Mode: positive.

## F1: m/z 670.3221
strong (>30%): 98.061 [C5H8NO+] 488.243 [C30H34NO5+] 506.255 [C30H36NO6+] 566.275 652.312 [C36H46NO10+] 670.322 [precursor]
medium (5-30%): 69.034 [C4H5O+] 70.066 [C4H8N+] 86.061 [C4H8NO+] 117.070 [C9H9+] 119.086 [C9H11+] 133.101 [C10H13+] 150.055 [C8H8NO2+] 157.101 [C12H13+] 171.117 [C13H15+] 199.112 [C14H15O+] 213.128 [C15H17O+] 230.118 [C14H16NO2+] 248.128 [C14H18NO3+] 470.232 [C27H34O7+•] 548.264 [C29H40O10+•] 634.301 [C36H44NO9+]
Annotation: Tentative composition C36H48NO11+. Confidence 0.59. CE 27.5.

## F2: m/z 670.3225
strong (>30%): 55.055 [C4H7+] 83.050 [C5H7O+] 126.055 [C6H8NO2+] 171.117 [C13H15+] 188.107 [C12H14NO+] 213.128 [C15H17O+] 234.113 [C13H16NO3+] 474.228 [C29H32NO5+] 492.238 [C29H34NO6+] 524.264 [C30H38NO7+] 542.275 [C30H40NO8+] 552.260 [C31H38NO8+] 570.270 [C31H40NO9+] 652.312 [C36H46NO10+]
medium (5-30%): 91.055 [C7H7+] 108.045 [C6H6NO+] 119.086 [C9H11+] 157.101 [C12H13+] 183.117 [C14H15+] 199.112 [C14H15O+] 428.223 [C28H30NO3+] 446.234 [C28H32NO4+]
Annotation: Tentative composition C36H48NO11+. Confidence 0.58. CE 27.5.

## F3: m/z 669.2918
strong (>30%): 587.229 [C35H31N4O5+] 619.255 [C36H35N4O6+]
medium (5-30%): 457.206 499.213 [C31H31O6+] 517.225 527.208 [C32H31O7+] 543.239 545.218 [C32H33O8+] 637.265
weak (<5%): 485.199 500.223 [C34H30NO3+] 503.208 528.212 555.205 559.233 [C33H35O8+] 605.239 [C35H33N4O6+] 669.295 [precursor]
Annotation: Tentative composition C37H41N4O8+. Likely class: Tetrapyrroles and derivatives. Confidence 0.68. CE 27.5.

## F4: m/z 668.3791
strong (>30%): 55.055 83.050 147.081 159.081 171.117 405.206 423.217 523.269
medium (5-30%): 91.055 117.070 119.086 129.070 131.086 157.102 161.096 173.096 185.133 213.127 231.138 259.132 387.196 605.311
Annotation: Formula candidates: C38H54NO9+ (85% of fragment height). The first would be C38H53NO9 as [M+H]+. If C38H54NO9+: fragments: 605.311 C36H45O8+, 523.269 C31H39O7+, 423.217 C26H31O5+, 405.206 C26H29O4+, 387.196 C26H27O3+, 231.138 C15H19O2+, 213.127 C15H17O+, 185.133 C14H17+, 173.096 C12H13O+, 171.117 C13H15+, 161.096 C11H13O+, 159.081 C11H11O+, 157.102 C12H13+, 147.081 C10H11O+, 131.086 C10H11+, 129.070 C10H9+, 119.086 C9H11+, 117.070 C9H9+, 91.055 C7H7+, 83.050 C5H7O+, 55.055 C4H7+. CE 27.5.

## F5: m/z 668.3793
strong (>30%): 55.055 [C4H7+] 83.050 [C5H7O+] 91.055 [C7H7+] 119.086 [C9H11+] 133.101 [C10H13+] 147.081 [C10H11O+] 157.102 [C12H13+] 159.081 [C11H11O+] 161.097 [C11H13O+] 163.076 [C10H11O2+] 171.117 [C13H15+] 173.097 [C12H13O+] 183.117 [C14H15+] 185.133 [C14H17+] 213.127 [C15H17O+] 245.154 [C16H21O2+] 273.148 [C17H21O3+] 401.212 [C27H29O3+] 419.222 [C27H31O4+]
medium (5-30%): 55.019 [C3H3O+] 105.070 [C8H9+] 387.197 [C26H27O3+]
Annotation: Tentative composition C38H54NO9+. Confidence 0.60. CE 27.5.

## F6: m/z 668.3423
strong (>30%): 70.066 83.050 [C5H7O+] 98.061 124.076 131.049 [C9H7O+] 472.249 [C30H34NO4+] 490.260 [C30H36NO5+] 550.281 [C32H40NO7+] 568.290 668.344 [precursor]
medium (5-30%): 55.055 [C4H7+] 86.061 91.055 [C7H7+] 103.055 [C8H7+] 105.070 [C8H9+] 117.070 [C9H9+] 119.086 [C9H11+] 341.190 [C25H25O+] 444.254 [C29H34NO3+] 454.239 532.270 [C32H38NO6+] 650.331
Annotation: Tentative composition C37H50NO10+. Confidence 0.63. CE 27.5.

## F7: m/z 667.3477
strong (>30%): 55.055 [C4H7+] 83.050 [C5H7O+] 119.086 [C9H11+] 147.081 [C10H11O+] 157.101 [C12H13+] 159.081 [C11H11O+] 161.096 [C11H13O+] 171.117 [C13H15+] 185.133 [C14H17+] 213.127 [C15H17O+] 245.154 [C16H21O2+] 419.222 [C27H31O4+]
medium (5-30%): 91.055 [C7H7+] 105.070 [C8H9+] 131.086 [C10H11+] 143.086 [C11H11+] 145.101 [C11H13+] 173.097 [C12H13O+] 183.117 [C14H15+] 199.112 [C14H15O+] 273.149 [C17H21O3+] 401.213 [C27H29O3+]
Annotation: Tentatively CC=C(C)C(=O)OC1C2OCC3(C)C(OC(C)=O)CC(OC(=O)C(C)=CC)C(C)(C23)C2CC(O)OC3CC(c4ccoc4)C(C)=C3C12C or a related isomer (C38H50O10, [M+H]+). Confidence 0.51. CE 27.5.
Structure candidates for C38H50O10 [M+H]+, most likely first: CC=C(C)C(=O)OC1C2OCC3(C)C(OC(C)=O)CC(OC(=O)C(C)=CC)C(C)(C23)C2CC(O)OC3CC(c4ccoc4)C(C)=C3C12C 0.25; not listed 0.75

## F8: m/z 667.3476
strong (>30%): 55.055 [C4H7+] 83.050 [C5H7O+] 147.080 [C10H11O+] 161.096 [C11H13O+] 171.117 [C13H15+] 185.133 [C14H17+] 213.127 [C15H17O+] 419.221 [C27H31O4+]
medium (5-30%): 91.055 [C7H7+] 117.070 [C9H9+] 119.086 [C9H11+] 129.070 [C10H9+] 131.086 [C10H11+] 157.101 [C12H13+] 159.080 [C11H11O+] 173.096 [C12H13O+] 183.117 [C14H15+] 245.154 [C16H21O2+] 273.149 [C17H21O3+] 369.186 [C26H25O2+] 387.195 401.212 [C27H29O3+]
Annotation: Tentatively CC=C(C)C(=O)OC1C2OCC3(C)C(OC(C)=O)CC(OC(=O)C(C)=CC)C(C)(C23)C2CC(O)OC3CC(c4ccoc4)C(C)=C3C12C or a related isomer (C38H50O10, [M+H]+). Confidence 0.51. CE 27.5.
Structure candidates for C38H50O10 [M+H]+, most likely first: CC=C(C)C(=O)OC1C2OCC3(C)C(OC(C)=O)CC(OC(=O)C(C)=CC)C(C)(C23)C2CC(O)OC3CC(c4ccoc4)C(C)=C3C12C 0.25; not listed 0.75

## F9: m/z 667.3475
strong (>30%): 55.055 [C4H7+] 83.050 [C5H7O+] 119.086 [C9H11+] 147.080 [C10H11O+] 163.075 [C10H11O2+] 171.117 [C13H15+] 371.200 [C26H27O2+] 389.212 [C26H29O3+]
medium (5-30%): 91.055 [C7H7+] 95.050 [C6H7O+] 105.070 [C8H9+] 117.071 [C9H9+] 129.070 [C10H9+] 133.101 [C10H13+] 143.086 [C11H11+] 157.101 [C12H13+] 161.096 [C11H13O+] 169.101 [C13H13+] 173.096 [C12H13O+] 183.117 [C14H15+] 197.133 [C15H17+] 215.143 [C15H19O+]
Annotation: Tentatively CC=C(C)C(=O)OC1C2OCC3(C)C(OC(C)=O)CC(OC(=O)C(C)=CC)C(C)(C23)C2CC(O)OC3CC(c4ccoc4)C(C)=C3C12C or a related isomer (C38H50O10, [M+H]+). Confidence 0.51. CE 27.5.
Structure candidates for C38H50O10 [M+H]+, most likely first: CC=C(C)C(=O)OC1C2OCC3(C)C(OC(C)=O)CC(OC(=O)C(C)=CC)C(C)(C23)C2CC(O)OC3CC(c4ccoc4)C(C)=C3C12C 0.25; not listed 0.75

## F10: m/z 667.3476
strong (>30%): 55.055 [C4H7+] 83.050 [C5H7O+] 105.034 [C7H5O+] 147.081 [C10H11O+] 163.076 [C10H11O2+] 171.117 [C13H15+] 389.211 [C26H29O3+]
medium (5-30%): 91.055 [C7H7+] 105.070 [C8H9+] 117.070 [C9H9+] 119.086 [C9H11+] 129.070 [C10H9+] 131.086 [C10H11+] 133.101 [C10H13+] 135.081 [C9H11O+] 157.101 [C12H13+] 159.081 [C11H11O+] 161.096 [C11H13O+] 173.096 [C12H13O+] 183.117 [C14H15+] 215.143 [C15H19O+] 371.202 [C26H27O2+]
Annotation: Tentatively CC=C(C)C(=O)OC1C2OCC3(C)C(OC(C)=O)CC(OC(=O)C(C)=CC)C(C)(C23)C2CC(O)OC3CC(c4ccoc4)C(C)=C3C12C or a related isomer (C38H50O10, [M+H]+). Confidence 0.51. CE 27.5.
Structure candidates for C38H50O10 [M+H]+, most likely first: CC=C(C)C(=O)OC1C2OCC3(C)C(OC(C)=O)CC(OC(=O)C(C)=CC)C(C)(C23)C2CC(O)OC3CC(c4ccoc4)C(C)=C3C12C 0.25; not listed 0.75

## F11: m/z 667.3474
strong (>30%): 55.055 [C4H7+] 83.050 [C5H7O+] 147.081 [C10H11O+] 171.117 [C13H15+] 387.196 [C26H27O3+] 405.206 [C26H29O4+]
medium (5-30%): 91.055 [C7H7+] 119.086 [C9H11+] 143.086 [C11H11+] 145.065 [C10H9O+] 157.102 [C12H13+] 159.081 [C11H11O+] 161.096 [C11H13O+] 173.096 [C12H13O+] 183.117 [C14H15+] 185.097 [C13H13O+] 185.133 [C14H17+] 199.112 [C14H15O+] 213.127 [C15H17O+] 231.138 [C15H19O2+] 259.132 465.228 [C28H33O6+]
Annotation: Tentatively CC=C(C)C(=O)OC1C2OCC3(C)C(OC(C)=O)CC(OC(=O)C(C)=CC)C(C)(C23)C2CC(O)OC3CC(c4ccoc4)C(C)=C3C12C or a related isomer (C38H50O10, [M+H]+). Confidence 0.51. CE 27.5.
Structure candidates for C38H50O10 [M+H]+, most likely first: CC=C(C)C(=O)OC1C2OCC3(C)C(OC(C)=O)CC(OC(=O)C(C)=CC)C(C)(C23)C2CC(O)OC3CC(c4ccoc4)C(C)=C3C12C 0.25; not listed 0.75

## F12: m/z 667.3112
strong (>30%): 55.055 [C4H7+] 83.050 [C5H7O+] 171.117 [C13H15+] 183.117 [C14H15+] 403.190
medium (5-30%): 91.055 [C7H7+] 103.055 [C8H7+] 105.070 [C8H9+] 117.070 [C9H9+] 119.086 [C9H11+] 131.049 [C9H7O+] 133.101 [C10H13+] 143.086 [C11H11+] 145.065 [C10H9O+] 157.102 [C12H13+] 161.060 [C10H9O2+] 185.133 [C14H17+] 199.112 [C14H15O+] 213.128 [C15H17O+] 375.198 385.180 [C26H25O3+] 421.200
Annotation: Tentative composition C37H47O11+. Confidence 0.59. CE 27.5.

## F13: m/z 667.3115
strong (>30%): 131.049 [C9H7O+] 183.117 [C14H15+] 369.206 [C23H29O4+]
medium (5-30%): 91.055 [C7H7+] 95.086 [C7H11+] 103.055 [C8H7+] 105.070 [C8H9+] 119.086 [C9H11+] 145.102 [C11H13+] 157.101 [C12H13+] 171.117 [C13H15+] 185.133 [C14H17+] 199.112 [C14H15O+] 211.112 [C15H15O+] 213.127 [C15H17O+] 291.157 409.200 427.212 [C25H31O6+] 469.223 [C27H33O7+] 487.235 [C27H35O8+] 501.248 [C28H37O8+] 519.260 [C28H39O9+]
Annotation: Tentative composition C37H47O11+. Confidence 0.66. CE 27.5.

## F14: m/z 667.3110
strong (>30%): 131.049 [C9H7O+] 487.233 [C27H35O8+] 501.248 [C28H37O8+] 519.259 [C28H39O9+]
medium (5-30%): 83.050 [C5H7O+] 103.055 [C8H7+] 105.070 [C8H9+] 119.086 [C9H11+] 131.086 [C10H11+] 135.081 [C9H11O+] 145.101 [C11H13+] 147.081 [C10H11O+] 163.075 [C10H11O2+] 163.112 [C11H15O+] 171.117 [C13H15+] 173.096 [C12H13O+] 183.117 [C14H15+] 211.112 [C15H15O+] 213.128 [C15H17O+] 369.208 [C23H29O4+] 451.212 [C27H31O6+] 469.222 [C27H33O7+]
Annotation: Likely formula C37H46O11 ([M+H]+, ion C37H47O11+). Confidence 0.89. CE 27.5.

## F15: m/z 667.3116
strong (>30%): 131.049 [C9H7O+] 469.223 [C27H33O7+] 487.233 [C27H35O8+] 501.248 [C28H37O8+] 519.259 [C28H39O9+]
medium (5-30%): 103.055 [C8H7+] 105.070 [C8H9+] 119.086 [C9H11+] 135.080 [C9H11O+] 145.101 [C11H13+] 147.080 [C10H11O+] 163.076 [C10H11O2+] 163.112 [C11H15O+] 173.096 [C12H13O+] 199.112 [C14H15O+] 213.127 [C15H17O+] 369.207 [C23H29O4+] 391.190 [C25H27O4+] 409.201 419.185 437.196 [C26H29O6+] 451.211 [C27H31O6+]
Annotation: Likely formula C37H46O11 ([M+H]+, ion C37H47O11+). Confidence 0.89. CE 27.5.

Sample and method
Species named by the depositors: Melia azedarach
MS platform: Q Exactive
Project: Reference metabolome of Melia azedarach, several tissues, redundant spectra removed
